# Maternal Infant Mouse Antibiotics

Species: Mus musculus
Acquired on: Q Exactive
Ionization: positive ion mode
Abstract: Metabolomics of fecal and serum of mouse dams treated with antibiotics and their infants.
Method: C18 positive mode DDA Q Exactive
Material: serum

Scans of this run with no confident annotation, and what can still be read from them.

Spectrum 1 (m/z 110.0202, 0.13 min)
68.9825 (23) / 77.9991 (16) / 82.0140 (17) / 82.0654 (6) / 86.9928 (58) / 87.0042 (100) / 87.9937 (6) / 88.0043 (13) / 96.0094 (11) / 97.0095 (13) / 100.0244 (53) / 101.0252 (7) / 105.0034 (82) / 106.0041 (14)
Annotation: Reads as magnesium adduct ion (MgC2H4N3O+).

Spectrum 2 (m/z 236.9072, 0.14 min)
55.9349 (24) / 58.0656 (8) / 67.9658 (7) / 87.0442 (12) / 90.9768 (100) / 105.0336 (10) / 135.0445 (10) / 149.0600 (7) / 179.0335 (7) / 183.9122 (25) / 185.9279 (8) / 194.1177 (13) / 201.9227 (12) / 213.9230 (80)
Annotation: Reads as inorganic or metal-containing ion.

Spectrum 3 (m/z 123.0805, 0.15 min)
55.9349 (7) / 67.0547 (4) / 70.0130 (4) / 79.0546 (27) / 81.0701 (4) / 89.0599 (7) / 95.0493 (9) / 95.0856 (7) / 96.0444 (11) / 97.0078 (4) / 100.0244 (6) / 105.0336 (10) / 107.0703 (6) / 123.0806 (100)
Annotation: C8H11O+; most likely C8H10O as [M+H]+. No structure assigned.

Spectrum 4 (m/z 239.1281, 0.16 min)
59.0497 (29) [C3H7O+] / 60.0812 (10) / 84.9600 (6) / 89.0598 (11) [C4H9O2+] / 90.9767 (5) / 101.0598 (36) [C5H9O2+] / 105.0336 (100) [C7H5O+] / 106.0369 (9) / 137.0601 (6) [C8H9O2+] / 149.0600 (59) [C9H9O2+] / 163.0755 (62) [C10H11O2+] / 164.0790 (6) / 181.0494 (5) [C9H9O4+] / 216.9515 (8)
Annotation: C13H19O4+; most likely C13H18O4 as [M+H]+. No structure assigned.

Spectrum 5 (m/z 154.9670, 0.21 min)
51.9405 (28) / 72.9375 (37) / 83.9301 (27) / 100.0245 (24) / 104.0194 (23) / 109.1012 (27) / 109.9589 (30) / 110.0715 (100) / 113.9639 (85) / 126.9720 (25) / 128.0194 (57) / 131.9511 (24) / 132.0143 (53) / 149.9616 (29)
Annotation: Reads as chromium adduct ion (CrC3H5NO3+).

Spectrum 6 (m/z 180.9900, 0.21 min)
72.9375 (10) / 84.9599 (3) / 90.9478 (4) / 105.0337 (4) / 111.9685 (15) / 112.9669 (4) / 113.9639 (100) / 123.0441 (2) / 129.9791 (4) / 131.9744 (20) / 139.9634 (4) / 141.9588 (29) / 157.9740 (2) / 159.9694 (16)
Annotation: Reads as inorganic or metal-containing ion.

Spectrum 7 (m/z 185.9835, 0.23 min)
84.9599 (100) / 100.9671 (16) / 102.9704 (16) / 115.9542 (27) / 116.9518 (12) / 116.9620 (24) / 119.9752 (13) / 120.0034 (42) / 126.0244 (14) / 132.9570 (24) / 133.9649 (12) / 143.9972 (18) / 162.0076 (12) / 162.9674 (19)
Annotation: Reads as inorganic or metal-containing ion.

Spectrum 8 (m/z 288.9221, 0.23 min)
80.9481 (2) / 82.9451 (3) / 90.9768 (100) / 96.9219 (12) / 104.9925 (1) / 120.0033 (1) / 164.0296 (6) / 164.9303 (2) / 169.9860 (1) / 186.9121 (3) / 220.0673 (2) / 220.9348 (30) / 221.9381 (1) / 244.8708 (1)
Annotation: Reads as inorganic or metal-containing ion.
